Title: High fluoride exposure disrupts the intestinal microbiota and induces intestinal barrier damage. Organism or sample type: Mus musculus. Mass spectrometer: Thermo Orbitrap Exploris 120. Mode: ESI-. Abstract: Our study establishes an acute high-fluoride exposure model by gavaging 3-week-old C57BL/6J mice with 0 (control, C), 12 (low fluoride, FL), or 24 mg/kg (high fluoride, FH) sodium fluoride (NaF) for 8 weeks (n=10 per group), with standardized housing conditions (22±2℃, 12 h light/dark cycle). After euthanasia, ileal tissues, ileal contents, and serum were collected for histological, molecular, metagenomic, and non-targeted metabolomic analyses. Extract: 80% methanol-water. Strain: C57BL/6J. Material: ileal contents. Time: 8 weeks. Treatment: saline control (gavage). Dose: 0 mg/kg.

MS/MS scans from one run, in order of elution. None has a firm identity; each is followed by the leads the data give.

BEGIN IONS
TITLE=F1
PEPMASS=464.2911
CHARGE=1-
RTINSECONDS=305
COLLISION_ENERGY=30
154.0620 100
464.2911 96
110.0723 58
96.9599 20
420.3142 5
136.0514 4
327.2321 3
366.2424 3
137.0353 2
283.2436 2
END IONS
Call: Ion C28H38N3O3-, likely [M-H]- of C28H39N3O3; structure open.
Fragment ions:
  110.0723 C5H8N3-
  154.0620 C6H8N3O2-
  464.2911 C28H38N3O3- (precursor)

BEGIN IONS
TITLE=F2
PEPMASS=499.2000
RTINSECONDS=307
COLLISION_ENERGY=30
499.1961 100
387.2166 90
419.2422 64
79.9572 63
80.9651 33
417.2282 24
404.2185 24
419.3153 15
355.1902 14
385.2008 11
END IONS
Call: Ion C24H35O9S-, likely [M-H]- of C24H36O9S; structure open.
Fragment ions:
  80.9651 HO3S-
  355.1902 C22H27O4-
  385.2008 C23H29O5-
  387.2166 C23H31O5-
  404.2185 C23H32O6-•
  417.2282 C24H33O6- (H2O3S lost)
  419.2422 C24H35O6- (SO3 lost)
  499.1961 C24H35O9S- (precursor)

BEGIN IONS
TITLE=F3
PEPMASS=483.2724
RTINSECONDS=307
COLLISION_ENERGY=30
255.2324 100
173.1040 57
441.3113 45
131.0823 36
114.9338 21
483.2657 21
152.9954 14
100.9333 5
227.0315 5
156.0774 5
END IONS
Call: Formula: undetermined. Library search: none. The spectrum may be mixed.

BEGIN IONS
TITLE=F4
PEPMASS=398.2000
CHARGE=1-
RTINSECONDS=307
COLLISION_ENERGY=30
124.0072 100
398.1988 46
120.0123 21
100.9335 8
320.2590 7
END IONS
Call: Formula candidates: C20H32NO5S- (68% of fragment height). The first would be C20H33NO5S as [M-H]-. If C20H32NO5S-: main product ions: 124.0072 C2H6NO3S-, 120.0123 C3H6NO2S-. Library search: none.

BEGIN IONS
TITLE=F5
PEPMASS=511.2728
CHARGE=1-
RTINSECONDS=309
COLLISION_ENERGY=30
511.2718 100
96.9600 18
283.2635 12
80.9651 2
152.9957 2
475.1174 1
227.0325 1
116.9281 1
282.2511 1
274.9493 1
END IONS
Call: Formula candidates: C27H43O7S- (51% of fragment height). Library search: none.

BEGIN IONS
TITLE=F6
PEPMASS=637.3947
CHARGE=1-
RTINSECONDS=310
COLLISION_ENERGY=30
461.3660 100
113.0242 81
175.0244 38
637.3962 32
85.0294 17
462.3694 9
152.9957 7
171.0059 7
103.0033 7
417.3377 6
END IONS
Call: The ion is C35H57O10-.
Fragment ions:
  85.0294 C4H5O2-
  103.0033 C3H3O4-
  113.0242 C5H5O3-
  175.0244 C6H7O6-
  417.3377 C27H45O3-
  637.3962 C35H57O10- (precursor)

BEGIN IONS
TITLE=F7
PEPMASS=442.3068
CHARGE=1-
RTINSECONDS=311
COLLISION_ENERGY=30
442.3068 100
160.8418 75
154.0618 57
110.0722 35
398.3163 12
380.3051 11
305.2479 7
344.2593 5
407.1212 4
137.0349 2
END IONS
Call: Precursor loses CO2 to 398.3163. Formula: undetermined. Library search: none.

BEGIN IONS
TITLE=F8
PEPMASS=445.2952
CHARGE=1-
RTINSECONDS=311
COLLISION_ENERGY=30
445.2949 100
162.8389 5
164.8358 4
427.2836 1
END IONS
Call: The ion is C27H41O5-. This scan alone may not settle the call.

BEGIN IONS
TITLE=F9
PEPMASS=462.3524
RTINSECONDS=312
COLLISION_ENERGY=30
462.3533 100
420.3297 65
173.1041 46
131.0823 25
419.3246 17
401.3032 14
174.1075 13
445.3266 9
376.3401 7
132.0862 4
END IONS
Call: The ion is C26H45N4O3-. The selected precursor is its M+1 isotope peak.

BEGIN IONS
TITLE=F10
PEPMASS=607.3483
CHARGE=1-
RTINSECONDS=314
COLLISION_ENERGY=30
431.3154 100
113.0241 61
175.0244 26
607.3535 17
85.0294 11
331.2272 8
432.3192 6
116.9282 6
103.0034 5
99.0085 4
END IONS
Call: Best ion formula, uncertain: C33H51O10-.
Fragment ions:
  85.0294 C4H5O2-
  99.0085 C4H3O3-
  103.0034 C3H3O4-
  113.0241 C5H5O3-
  175.0244 C6H7O6-
  331.2272 C21H31O3-
  431.3154 C27H43O4-
  607.3535 C33H51O10- (precursor)

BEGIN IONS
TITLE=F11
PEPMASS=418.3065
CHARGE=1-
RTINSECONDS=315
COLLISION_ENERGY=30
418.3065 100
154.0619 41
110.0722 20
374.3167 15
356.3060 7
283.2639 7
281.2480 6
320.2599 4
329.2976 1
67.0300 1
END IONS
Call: A weak lead: FA 18:1 amide of histidine, C24H41N3O3, [M-H]-.
Fragment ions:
  110.0722 C5H8N3-
  154.0619 C6H8N3O2-
  281.2480 C18H33O2-
  283.2639 C18H35O2-
  356.3060 C23H38N3- (CH2O3 lost)
  374.3167 C23H40N3O- (CO2 lost)
  418.3065 C24H40N3O3- (precursor)

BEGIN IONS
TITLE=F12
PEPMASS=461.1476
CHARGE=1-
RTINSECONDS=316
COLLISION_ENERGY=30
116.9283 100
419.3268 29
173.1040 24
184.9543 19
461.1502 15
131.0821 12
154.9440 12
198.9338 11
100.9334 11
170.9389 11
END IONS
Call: Formula: undetermined. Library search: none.

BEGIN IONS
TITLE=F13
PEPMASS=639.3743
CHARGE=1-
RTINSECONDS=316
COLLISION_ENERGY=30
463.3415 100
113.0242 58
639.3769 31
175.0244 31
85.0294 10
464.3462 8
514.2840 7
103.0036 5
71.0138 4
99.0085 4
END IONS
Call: Best ion formula, uncertain: C34H55O11-.
Fragment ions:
  85.0294 C4H5O2-
  103.0036 C3H3O4-
  113.0242 C5H5O3-
  175.0244 C6H7O6-
  463.3415 C28H47O5-
  639.3769 C34H55O11- (precursor)

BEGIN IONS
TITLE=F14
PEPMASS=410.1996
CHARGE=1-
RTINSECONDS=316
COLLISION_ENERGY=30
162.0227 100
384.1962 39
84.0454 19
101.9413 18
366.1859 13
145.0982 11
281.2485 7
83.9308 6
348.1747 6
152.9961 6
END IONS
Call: Ion C21H32NO5S-, likely [M-H]- of C21H33NO5S; structure open.
Fragment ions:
  84.0454 C4H6NO-
  162.0227 C5H8NO3S-
  366.1859 C20H30O4S-•
  384.1962 C20H32O5S-•

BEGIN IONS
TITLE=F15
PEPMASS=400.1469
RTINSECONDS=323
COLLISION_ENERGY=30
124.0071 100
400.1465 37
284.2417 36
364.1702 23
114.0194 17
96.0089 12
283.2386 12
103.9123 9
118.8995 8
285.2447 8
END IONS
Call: Formula: undetermined. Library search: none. The spectrum may be mixed.

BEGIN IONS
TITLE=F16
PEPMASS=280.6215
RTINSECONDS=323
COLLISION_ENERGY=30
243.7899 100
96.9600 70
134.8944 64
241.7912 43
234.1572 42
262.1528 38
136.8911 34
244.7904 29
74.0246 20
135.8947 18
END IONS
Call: Likely inorganic or metal-containing ion. The spectrum may be mixed.

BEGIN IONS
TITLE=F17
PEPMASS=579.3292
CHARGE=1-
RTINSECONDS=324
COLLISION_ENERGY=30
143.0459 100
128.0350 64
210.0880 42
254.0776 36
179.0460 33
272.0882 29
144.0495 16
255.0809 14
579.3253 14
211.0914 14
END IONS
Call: Tentatively CC(C)=CCCC(C)=CCCC(C)=CCCC(C)=CCSCC(NC(=O)CCC(N)C(=O)O)C(=O)NCC(=O)O or a related isomer (C30H49N3O6S, [M-H]-). The selected precursor is its M+1 isotope peak.

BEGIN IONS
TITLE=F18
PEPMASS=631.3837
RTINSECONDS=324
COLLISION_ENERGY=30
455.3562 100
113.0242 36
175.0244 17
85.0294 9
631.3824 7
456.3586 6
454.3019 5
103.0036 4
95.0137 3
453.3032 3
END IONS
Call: Ion C36H55O9-, likely [M-H]- of C36H56O9; structure open.

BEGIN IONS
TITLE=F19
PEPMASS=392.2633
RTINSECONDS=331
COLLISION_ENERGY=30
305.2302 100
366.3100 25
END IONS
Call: Best ion formula, uncertain: C22H35N2O4-. The selected precursor is its M+1 isotope peak. The spectrum may be mixed.

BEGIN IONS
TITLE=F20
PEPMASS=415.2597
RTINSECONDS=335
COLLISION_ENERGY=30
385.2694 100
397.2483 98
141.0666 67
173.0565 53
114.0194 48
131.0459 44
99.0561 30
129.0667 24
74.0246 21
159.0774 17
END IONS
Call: Precursor loses H2O to 397.2483. Formula: undetermined. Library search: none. The spectrum may be mixed.

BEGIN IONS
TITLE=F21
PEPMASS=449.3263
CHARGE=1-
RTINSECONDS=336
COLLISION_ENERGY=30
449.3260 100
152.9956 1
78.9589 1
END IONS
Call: The ion is C27H45O5-. May be an in-source fragment.

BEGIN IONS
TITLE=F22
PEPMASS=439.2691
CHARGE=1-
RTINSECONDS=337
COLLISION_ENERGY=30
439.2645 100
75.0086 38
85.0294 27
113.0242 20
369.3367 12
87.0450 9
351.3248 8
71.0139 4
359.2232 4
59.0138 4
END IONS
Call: Formula candidates: C24H39O7- (67% of fragment height). If C24H39O7-: assigned ions: 113.0242 C5H5O3-, 87.0450 C4H7O2-, 85.0294 C4H5O2-, 75.0086 C2H3O3-, 71.0139 C3H3O2-, 59.0138 C2H3O2-. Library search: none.

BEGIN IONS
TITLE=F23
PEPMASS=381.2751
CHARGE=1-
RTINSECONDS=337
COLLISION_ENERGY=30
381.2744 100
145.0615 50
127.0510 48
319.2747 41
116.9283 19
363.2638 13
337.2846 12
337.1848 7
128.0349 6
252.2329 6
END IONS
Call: A weak lead: FA 16:1 amide of glutamine, C21H38N2O4, [M-H]-.
Fragment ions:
  127.0510 C5H7N2O2-
  128.0349 C5H6NO3-
  145.0615 C5H9N2O3-
  252.2329 C16H30NO-
  319.2747 C20H35N2O- (CH2O3 lost)
  337.2846 C20H37N2O2- (CO2 lost)
  363.2638 C21H35N2O3- (H2O lost)
  381.2744 C21H37N2O4- (precursor)

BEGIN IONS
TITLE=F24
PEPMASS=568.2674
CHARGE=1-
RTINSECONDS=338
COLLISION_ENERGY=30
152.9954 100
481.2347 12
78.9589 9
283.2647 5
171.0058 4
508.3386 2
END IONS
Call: A weak lead: LPS 22:6, C28H44NO9P, [M-H]-.
Fragment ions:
  78.9589 O3P-
  152.9954 C3H6O5P-
  171.0058 C3H8O6P-
  481.2347 C25H38O7P- (C3H5NO2 lost)

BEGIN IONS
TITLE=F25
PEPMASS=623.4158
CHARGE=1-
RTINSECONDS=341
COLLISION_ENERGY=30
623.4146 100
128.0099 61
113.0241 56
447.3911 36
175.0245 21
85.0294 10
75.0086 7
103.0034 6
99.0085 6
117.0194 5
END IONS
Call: Ion C35H59O9-, likely [M-H]- of C35H60O9; structure open.

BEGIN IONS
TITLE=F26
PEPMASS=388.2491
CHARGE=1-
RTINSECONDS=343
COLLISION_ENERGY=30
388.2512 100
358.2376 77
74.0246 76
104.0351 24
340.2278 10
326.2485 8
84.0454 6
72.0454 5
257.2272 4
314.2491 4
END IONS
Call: Precursor loses CH2O to 358.2376. Formula candidates: C23H34NO4- (88% of fragment height). The first would be C23H35NO4 as [M-H]-. If C23H34NO4-: fragments: 358.2376 C22H32NO3-, 340.2278 C22H30NO2-, 326.2485 C22H32NO-, 314.2491 C21H32NO-, 257.2272 C19H29-, 104.0351 C3H6NO3-, 84.0454 C4H6NO-, 74.0246 C2H4NO2-, 72.0454 C3H6NO-. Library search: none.

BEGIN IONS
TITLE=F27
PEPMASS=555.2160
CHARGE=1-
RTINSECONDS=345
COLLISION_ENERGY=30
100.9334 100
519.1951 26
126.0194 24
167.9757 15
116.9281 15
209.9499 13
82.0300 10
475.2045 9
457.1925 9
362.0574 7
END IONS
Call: Precursor loses 2 H2O to 519.1951. Formula: undetermined. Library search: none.

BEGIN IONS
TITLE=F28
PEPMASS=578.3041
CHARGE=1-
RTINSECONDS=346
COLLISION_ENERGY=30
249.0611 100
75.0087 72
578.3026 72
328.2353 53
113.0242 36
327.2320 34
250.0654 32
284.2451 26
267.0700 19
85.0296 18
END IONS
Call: The ion is C31H45O10-. The selected precursor is its M+1 isotope peak.

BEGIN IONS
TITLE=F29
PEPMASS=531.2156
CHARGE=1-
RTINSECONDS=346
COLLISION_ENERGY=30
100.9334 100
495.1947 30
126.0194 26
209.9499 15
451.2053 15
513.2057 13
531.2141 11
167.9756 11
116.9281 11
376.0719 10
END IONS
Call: Precursor loses H2O to 513.2057, 2 H2O to 495.1947. Formula: undetermined. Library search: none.

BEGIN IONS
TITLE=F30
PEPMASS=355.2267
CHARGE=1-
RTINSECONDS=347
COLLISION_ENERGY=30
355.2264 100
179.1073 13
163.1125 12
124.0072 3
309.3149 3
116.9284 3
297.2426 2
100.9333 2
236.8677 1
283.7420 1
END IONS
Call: Best ion formula, uncertain: C23H31O3-. Another ion of the same compound would help confirm this.
Fragment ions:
  163.1125 C11H15O-
  179.1073 C11H15O2-
  355.2264 C23H31O3- (precursor)
